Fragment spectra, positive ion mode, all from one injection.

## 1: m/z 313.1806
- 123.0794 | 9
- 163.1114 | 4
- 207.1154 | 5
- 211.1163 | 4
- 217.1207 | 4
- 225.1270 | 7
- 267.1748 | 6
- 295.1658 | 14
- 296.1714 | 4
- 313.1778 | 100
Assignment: Ion formula probably C20H25O3+. Confidence 0.76. Retention 10.3 min.
Assigned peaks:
- m/z 123.0794 C8H11O+
- m/z 163.1114 C11H15O+
- m/z 207.1154 C16H15+
- m/z 217.1207 C14H17O2+ (loss of C6H8O)
- m/z 225.1270 C16H17O+ (loss of C4H8O2)
- m/z 267.1748 C19H23O+ (loss of CH2O2)
- m/z 295.1658 C20H23O2+ (loss of H2O)
- m/z 313.1778 C20H25O3+ precursor

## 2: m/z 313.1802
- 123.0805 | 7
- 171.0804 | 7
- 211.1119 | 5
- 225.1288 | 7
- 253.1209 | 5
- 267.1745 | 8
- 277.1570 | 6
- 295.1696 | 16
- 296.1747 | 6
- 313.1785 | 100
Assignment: Composition C20H25O3+; not identified further. A better scan would help confirm this. Confidence 0.94. Retention 11.4 min.
Assigned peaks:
- m/z 123.0805 C8H11O+
- m/z 171.0804 C12H11O+
- m/z 211.1119 C15H15O+
- m/z 225.1288 C16H17O+ (loss of C4H8O2)
- m/z 253.1209 C17H17O2+ (loss of C3H8O)
- m/z 267.1745 C19H23O+ (loss of CH2O2)
- m/z 277.1570 C20H21O+ (loss of 2 H2O)
- m/z 295.1696 C20H23O2+ (loss of H2O)
- m/z 313.1785 C20H25O3+ precursor

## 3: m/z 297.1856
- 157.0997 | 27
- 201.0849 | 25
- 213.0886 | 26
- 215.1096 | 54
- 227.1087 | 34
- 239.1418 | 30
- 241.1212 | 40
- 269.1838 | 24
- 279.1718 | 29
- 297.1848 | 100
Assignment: Ion formula probably C20H25O2+. Retention 10.7 min.

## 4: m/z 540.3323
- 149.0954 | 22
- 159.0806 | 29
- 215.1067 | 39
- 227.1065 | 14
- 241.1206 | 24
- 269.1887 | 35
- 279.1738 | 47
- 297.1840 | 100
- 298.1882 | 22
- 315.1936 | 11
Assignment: Ion C32H46NO6+, likely [M+NH4]+ of C32H42O6; structure open. A better scan would help confirm this. Confidence 0.82. Retention 10.6 min.
Assigned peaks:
- m/z 149.0954 C10H13O+
- m/z 159.0806 C11H11O+
- m/z 215.1067 C14H15O2+
- m/z 227.1065 C15H15O2+
- m/z 241.1206 C16H17O2+
- m/z 269.1887 C19H25O+
- m/z 279.1738 C20H23O+
- m/z 297.1840 C20H25O2+
- m/z 315.1936 C20H27O3+

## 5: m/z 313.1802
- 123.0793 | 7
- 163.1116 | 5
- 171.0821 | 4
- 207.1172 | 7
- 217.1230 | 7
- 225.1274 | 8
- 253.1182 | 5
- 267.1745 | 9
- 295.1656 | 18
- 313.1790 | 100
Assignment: Ion formula probably C20H25O3+. Confidence 0.74. Retention 11.5 min.
Assigned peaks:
- m/z 123.0793 C8H11O+
- m/z 163.1116 C11H15O+
- m/z 171.0821 C12H11O+
- m/z 207.1172 C16H15+
- m/z 217.1230 C14H17O2+ (loss of C6H8O)
- m/z 225.1274 C16H17O+ (loss of C4H8O2)
- m/z 267.1745 C19H23O+ (loss of CH2O2)
- m/z 295.1656 C20H23O2+ (loss of H2O)
- m/z 313.1790 C20H25O3+ precursor

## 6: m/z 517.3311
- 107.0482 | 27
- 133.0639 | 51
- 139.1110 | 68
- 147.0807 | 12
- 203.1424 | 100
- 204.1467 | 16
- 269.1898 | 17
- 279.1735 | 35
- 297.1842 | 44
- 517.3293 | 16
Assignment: Tentative formulas, best first: C26H49N2O6S+, score 0.55; C29H45N2O6+, score 0.12. If right, neutral C26H48N2O6S, [M+H]+. Assuming C26H49N2O6S+: assigned ions: 203.1424 C14H19O+, 147.0807 C10H11O+, 139.1110 C9H15O+, 133.0639 C9H9O+, 107.0482 C7H7O+. Retention 11.1 min.

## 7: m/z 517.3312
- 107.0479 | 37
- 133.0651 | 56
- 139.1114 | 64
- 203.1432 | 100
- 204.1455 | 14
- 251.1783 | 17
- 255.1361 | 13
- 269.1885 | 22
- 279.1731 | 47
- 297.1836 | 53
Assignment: Tentative formulas, best first: C26H49N2O6S+, score 0.63; C29H45N2O6+, score 0.18. If right, neutral C26H48N2O6S, [M+H]+. Assuming C26H49N2O6S+: fragment formulas: 203.1432 C14H19O+, 139.1114 C9H15O+, 133.0651 C9H9O+, 107.0479 C7H7O+. Retention 10.9 min.

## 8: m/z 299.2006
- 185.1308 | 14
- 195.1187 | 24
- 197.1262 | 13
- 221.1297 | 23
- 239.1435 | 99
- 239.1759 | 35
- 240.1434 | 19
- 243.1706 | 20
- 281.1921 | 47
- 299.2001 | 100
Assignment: Ion formula probably C20H27O2+. Confidence 0.88. Retention 10.7 min.
Assigned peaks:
- m/z 185.1308 C14H17+
- m/z 195.1187 C15H15+
- m/z 221.1297 C17H17+ (loss of C3H10O2)
- m/z 239.1435 C17H19O+ (loss of C3H8O)
- m/z 281.1921 C20H25O+ (loss of H2O)
- m/z 299.2001 C20H27O2+ precursor

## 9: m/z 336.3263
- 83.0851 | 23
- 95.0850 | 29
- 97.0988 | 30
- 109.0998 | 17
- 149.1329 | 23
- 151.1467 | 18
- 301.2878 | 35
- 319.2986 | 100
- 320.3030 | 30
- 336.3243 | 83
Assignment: Ion formula probably C22H42NO+. Confidence 0.87. Retention 10.7 min.
Assigned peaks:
- m/z 83.0851 C6H11+
- m/z 95.0850 C7H11+
- m/z 109.0998 C8H13+
- m/z 149.1329 C11H17+
- m/z 151.1467 C11H19+
- m/z 301.2878 C22H37+ (loss of H2O + NH3)
- m/z 319.2986 C22H39O+ (loss of NH3)
- m/z 336.3243 C22H42NO+ precursor

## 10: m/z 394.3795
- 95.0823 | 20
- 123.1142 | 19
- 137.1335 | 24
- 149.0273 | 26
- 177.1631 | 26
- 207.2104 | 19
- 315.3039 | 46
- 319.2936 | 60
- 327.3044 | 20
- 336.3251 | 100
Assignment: Low-mass fragments fit 137.1335 C10H17+. Retention 10.8 min.

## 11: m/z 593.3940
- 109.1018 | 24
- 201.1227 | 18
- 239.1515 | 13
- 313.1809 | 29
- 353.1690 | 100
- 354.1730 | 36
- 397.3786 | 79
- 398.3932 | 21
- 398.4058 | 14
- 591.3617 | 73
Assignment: Low-mass fragments fit 109.1018 C8H13+. Retention 10.9 min.

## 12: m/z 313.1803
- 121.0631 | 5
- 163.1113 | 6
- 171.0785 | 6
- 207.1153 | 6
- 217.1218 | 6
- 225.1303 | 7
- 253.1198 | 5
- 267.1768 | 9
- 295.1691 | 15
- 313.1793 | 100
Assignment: Ion formula probably C20H25O3+. Confidence 0.76. Retention 11.5 min.
Assigned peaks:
- m/z 121.0631 C8H9O+
- m/z 163.1113 C11H15O+
- m/z 171.0785 C12H11O+
- m/z 207.1153 C16H15+
- m/z 217.1218 C14H17O2+ (loss of C6H8O)
- m/z 253.1198 C17H17O2+ (loss of C3H8O)
- m/z 267.1768 C19H23O+ (loss of CH2O2)
- m/z 295.1691 C20H23O2+ (loss of H2O)
- m/z 313.1793 C20H25O3+ precursor

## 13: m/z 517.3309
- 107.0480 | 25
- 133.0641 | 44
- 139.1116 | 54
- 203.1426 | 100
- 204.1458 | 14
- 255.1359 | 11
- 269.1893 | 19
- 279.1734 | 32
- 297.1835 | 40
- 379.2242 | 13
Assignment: Tentative formulas, best first: C26H49N2O6S+, score 0.29. Retention 11.0 min.

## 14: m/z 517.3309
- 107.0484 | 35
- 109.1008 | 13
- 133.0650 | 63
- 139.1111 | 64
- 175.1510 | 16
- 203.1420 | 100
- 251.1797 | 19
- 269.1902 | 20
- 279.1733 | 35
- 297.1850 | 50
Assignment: Tentative formulas, best first: C26H49N2O6S+, score 0.64. If right, neutral C26H48N2O6S, [M+H]+. Assuming C26H49N2O6S+: peaks explained: 203.1420 C14H19O+, 175.1510 C10H23S+, 139.1111 C9H15O+, 133.0650 C9H9O+, 109.1008 C8H13+, 107.0484 C7H7O+. Retention 10.8 min.

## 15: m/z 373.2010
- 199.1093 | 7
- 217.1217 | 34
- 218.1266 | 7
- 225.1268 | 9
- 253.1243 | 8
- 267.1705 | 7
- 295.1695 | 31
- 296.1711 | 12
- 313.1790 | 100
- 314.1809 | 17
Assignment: Ion C22H29O5+, likely [M+H]+ of C22H28O5; structure open. Confidence 0.83. Retention 11.6 min.
Assigned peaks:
- m/z 199.1093 C14H15O+
- m/z 217.1217 C14H17O2+
- m/z 225.1268 C16H17O+
- m/z 253.1243 C17H17O2+
- m/z 295.1695 C20H23O2+ (loss of C2H6O3)
- m/z 313.1790 C20H25O3+ (loss of C2H4O2)

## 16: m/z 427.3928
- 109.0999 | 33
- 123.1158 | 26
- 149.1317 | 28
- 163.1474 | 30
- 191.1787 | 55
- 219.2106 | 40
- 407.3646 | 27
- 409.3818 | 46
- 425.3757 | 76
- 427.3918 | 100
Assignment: Composition C30H51O+; not identified further. Class: Prenol lipids. Confidence 1.00. Retention 10.2 min.
Assigned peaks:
- m/z 109.0999 C8H13+
- m/z 123.1158 C9H15+
- m/z 149.1317 C11H17+
- m/z 163.1474 C12H19+
- m/z 191.1787 C14H23+
- m/z 219.2106 C16H27+
- m/z 409.3818 C30H49+ (loss of H2O)
- m/z 427.3918 C30H51O+ precursor

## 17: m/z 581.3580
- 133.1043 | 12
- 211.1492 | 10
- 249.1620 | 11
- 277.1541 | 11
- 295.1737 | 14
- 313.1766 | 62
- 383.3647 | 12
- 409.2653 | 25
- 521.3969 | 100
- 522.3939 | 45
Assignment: Ion formula probably C34H49N2O6+. Another ion of the same compound would help confirm this. Retention 10.7 min.

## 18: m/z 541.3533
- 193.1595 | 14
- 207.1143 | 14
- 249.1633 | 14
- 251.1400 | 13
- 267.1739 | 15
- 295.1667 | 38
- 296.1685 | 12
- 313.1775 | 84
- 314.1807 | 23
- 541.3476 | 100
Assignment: Ion formula probably C31H50NaO6+. Another ion of the same compound would help confirm this. Confidence 0.59. Retention 10.2 min.
Assigned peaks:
- m/z 193.1595 C13H21O+
- m/z 541.3476 C31H50NaO6+ precursor

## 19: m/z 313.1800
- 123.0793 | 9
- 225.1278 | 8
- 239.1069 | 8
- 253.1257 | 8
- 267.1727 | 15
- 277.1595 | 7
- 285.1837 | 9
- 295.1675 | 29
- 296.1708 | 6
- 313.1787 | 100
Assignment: Ion C20H25O3+, likely [M+H]+ of C20H24O3; structure open. Confidence 0.75. Retention 10.5 min.
Assigned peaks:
- m/z 123.0793 C8H11O+
- m/z 225.1278 C16H17O+ (loss of C4H8O2)
- m/z 239.1069 C16H15O2+ (loss of C4H10O)
- m/z 267.1727 C19H23O+ (loss of CH2O2)
- m/z 277.1595 C20H21O+ (loss of 2 H2O)
- m/z 285.1837 C19H25O2+ (loss of CO)
- m/z 295.1675 C20H23O2+ (loss of H2O)
- m/z 313.1787 C20H25O3+ precursor

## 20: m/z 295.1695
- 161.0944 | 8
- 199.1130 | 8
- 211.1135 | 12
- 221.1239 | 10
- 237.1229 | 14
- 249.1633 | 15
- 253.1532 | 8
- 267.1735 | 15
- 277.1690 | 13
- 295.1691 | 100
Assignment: Ion formula probably C20H23O2+. Retention 11.3 min.

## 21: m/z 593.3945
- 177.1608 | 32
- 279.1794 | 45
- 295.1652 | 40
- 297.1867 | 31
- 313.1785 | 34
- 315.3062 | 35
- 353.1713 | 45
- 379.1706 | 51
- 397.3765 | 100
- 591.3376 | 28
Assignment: Unknown. Retention 11.1 min.

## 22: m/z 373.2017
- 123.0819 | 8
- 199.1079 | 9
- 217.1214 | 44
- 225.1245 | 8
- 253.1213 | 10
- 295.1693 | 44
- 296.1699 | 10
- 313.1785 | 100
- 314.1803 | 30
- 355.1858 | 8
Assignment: Ion C22H29O5+, likely [M+H]+ of C22H28O5; structure open. Confidence 0.82. Retention 11.3 min.
Assigned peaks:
- m/z 123.0819 C8H11O+
- m/z 217.1214 C14H17O2+
- m/z 225.1245 C16H17O+
- m/z 253.1213 C17H17O2+
- m/z 295.1693 C20H23O2+ (loss of C2H6O3)
- m/z 313.1785 C20H25O3+ (loss of C2H4O2)
- m/z 355.1858 C22H27O4+ (loss of H2O)

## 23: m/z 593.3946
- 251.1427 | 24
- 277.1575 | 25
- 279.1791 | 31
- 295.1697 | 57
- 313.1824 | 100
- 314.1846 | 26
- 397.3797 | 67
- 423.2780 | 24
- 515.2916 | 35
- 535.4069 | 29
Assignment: Not annotated. Retention 11.0 min.

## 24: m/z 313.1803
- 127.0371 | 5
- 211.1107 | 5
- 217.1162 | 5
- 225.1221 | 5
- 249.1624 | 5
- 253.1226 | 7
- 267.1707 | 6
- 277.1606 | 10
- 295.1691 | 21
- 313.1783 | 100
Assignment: Ion C20H25O3+, likely [M+H]+ of C20H24O3; structure open. Confidence 0.76. Retention 10.3 min.
Assigned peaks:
- m/z 127.0371 C6H7O3+
- m/z 211.1107 C15H15O+
- m/z 249.1624 C19H21+ (loss of CH2O2 + H2O)
- m/z 253.1226 C17H17O2+ (loss of C3H8O)
- m/z 267.1707 C19H23O+ (loss of CH2O2)
- m/z 277.1606 C20H21O+ (loss of 2 H2O)
- m/z 295.1691 C20H23O2+ (loss of H2O)
- m/z 313.1783 C20H25O3+ precursor

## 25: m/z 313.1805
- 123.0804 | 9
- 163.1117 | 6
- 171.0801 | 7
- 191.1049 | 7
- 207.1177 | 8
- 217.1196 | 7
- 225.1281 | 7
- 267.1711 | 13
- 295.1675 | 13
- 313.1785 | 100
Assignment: Composition C20H25O3+; not identified further. A better scan would help confirm this. Confidence 0.97. Retention 11.5 min.
Assigned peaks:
- m/z 123.0804 C8H11O+
- m/z 163.1117 C11H15O+
- m/z 171.0801 C12H11O+
- m/z 191.1049 C12H15O2+
- m/z 207.1177 C16H15+
- m/z 217.1196 C14H17O2+ (loss of C6H8O)
- m/z 225.1281 C16H17O+ (loss of C4H8O2)
- m/z 267.1711 C19H23O+ (loss of CH2O2)
- m/z 295.1675 C20H23O2+ (loss of H2O)
- m/z 313.1785 C20H25O3+ precursor

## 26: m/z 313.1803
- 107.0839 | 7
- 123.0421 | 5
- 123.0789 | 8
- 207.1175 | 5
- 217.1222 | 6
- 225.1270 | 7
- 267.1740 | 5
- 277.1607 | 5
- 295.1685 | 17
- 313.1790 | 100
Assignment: Composition C20H25O3+; not identified further. A better scan would help confirm this. Confidence 0.96. Retention 10.3 min.
Assigned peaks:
- m/z 107.0839 C8H11+
- m/z 123.0421 C7H7O2+
- m/z 123.0789 C8H11O+
- m/z 207.1175 C16H15+
- m/z 217.1222 C14H17O2+ (loss of C6H8O)
- m/z 225.1270 C16H17O+ (loss of C4H8O2)
- m/z 267.1740 C19H23O+ (loss of CH2O2)
- m/z 277.1607 C20H21O+ (loss of 2 H2O)
- m/z 295.1685 C20H23O2+ (loss of H2O)
- m/z 313.1790 C20H25O3+ precursor

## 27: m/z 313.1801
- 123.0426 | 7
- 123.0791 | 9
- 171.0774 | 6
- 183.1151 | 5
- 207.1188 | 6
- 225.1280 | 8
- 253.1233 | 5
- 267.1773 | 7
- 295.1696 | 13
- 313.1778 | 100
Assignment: Composition C20H25O3+; not identified further. A better scan would help confirm this. Confidence 0.94. Retention 11.4 min.
Assigned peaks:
- m/z 123.0426 C7H7O2+
- m/z 123.0791 C8H11O+
- m/z 183.1151 C14H15+
- m/z 207.1188 C16H15+
- m/z 225.1280 C16H17O+ (loss of C4H8O2)
- m/z 253.1233 C17H17O2+ (loss of C3H8O)
- m/z 295.1696 C20H23O2+ (loss of H2O)
- m/z 313.1778 C20H25O3+ precursor

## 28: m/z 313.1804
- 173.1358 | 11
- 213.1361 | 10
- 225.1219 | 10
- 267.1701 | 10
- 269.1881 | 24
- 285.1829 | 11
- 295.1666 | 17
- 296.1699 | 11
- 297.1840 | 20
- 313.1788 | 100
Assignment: Composition C20H25O3+; not identified further. Retention 11.0 min.

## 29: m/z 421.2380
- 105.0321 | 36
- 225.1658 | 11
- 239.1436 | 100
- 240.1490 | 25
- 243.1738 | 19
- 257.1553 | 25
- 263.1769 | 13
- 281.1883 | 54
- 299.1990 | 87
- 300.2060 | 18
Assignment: Ion formula probably C27H33O4+. Confidence 0.60. Retention 10.7 min.
Assigned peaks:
- m/z 105.0321 C7H5O+
- m/z 225.1658 C17H21+
- m/z 239.1436 C17H19O+
- m/z 243.1738 C17H23O+
- m/z 257.1553 C17H21O2+
- m/z 263.1769 C20H23+
- m/z 281.1883 C20H25O+
- m/z 299.1990 C20H27O2+

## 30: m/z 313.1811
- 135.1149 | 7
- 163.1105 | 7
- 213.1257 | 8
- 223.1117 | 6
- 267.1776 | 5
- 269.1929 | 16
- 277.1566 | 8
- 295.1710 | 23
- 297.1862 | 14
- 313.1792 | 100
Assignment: Ion formula probably C20H25O3+. Confidence 0.67. Retention 11.1 min.
Assigned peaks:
- m/z 135.1149 C10H15+
- m/z 163.1105 C11H15O+
- m/z 213.1257 C15H17O+
- m/z 223.1117 C16H15O+ (loss of C4H10O2)
- m/z 277.1566 C20H21O+ (loss of 2 H2O)
- m/z 295.1710 C20H23O2+ (loss of H2O)
- m/z 313.1792 C20H25O3+ precursor

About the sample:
Sample origin: Euphorbia weberbaueri
Acquired on: Maxis II q-TOF
Preparation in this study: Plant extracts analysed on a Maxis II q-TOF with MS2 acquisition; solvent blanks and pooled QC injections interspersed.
Study: Various plant parts
Accession: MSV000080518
